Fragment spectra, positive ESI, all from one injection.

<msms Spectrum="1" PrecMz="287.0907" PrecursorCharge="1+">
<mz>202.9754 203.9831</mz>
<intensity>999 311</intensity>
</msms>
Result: Ion formula probably C16H15O5+. This scan alone may not settle the call. Much of the strong signal is not assigned to this ion. Elutes at 75.5 min. Collision energy 35.

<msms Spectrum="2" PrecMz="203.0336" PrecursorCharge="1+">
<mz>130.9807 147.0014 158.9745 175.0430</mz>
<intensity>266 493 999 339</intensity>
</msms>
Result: Reads as calcium adduct ion (CaC6H10N3ONa+). Confidence 0.56. The spectrum may be mixed. Elutes at 75.5 min. Collision energy 35.

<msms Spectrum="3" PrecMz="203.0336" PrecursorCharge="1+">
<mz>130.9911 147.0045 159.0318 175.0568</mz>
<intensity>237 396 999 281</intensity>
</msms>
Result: Ion formula probably C11H7O4+. May be an in-source fragment. Much of the strong signal is not assigned to this ion. Elutes at 75.5 min. Collision energy 35.

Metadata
Listed for the study as a whole: Petroselinum crispum, blank sample
Acquired on: LTQ-FT (Thermo Fisher Scientific)
This injection: tissue: shoot; organism: Petroselinum crispum; cultivar: Paramount; treatment: cultivation shelf grown
Title: LC-MS analysis of parsley
Accession: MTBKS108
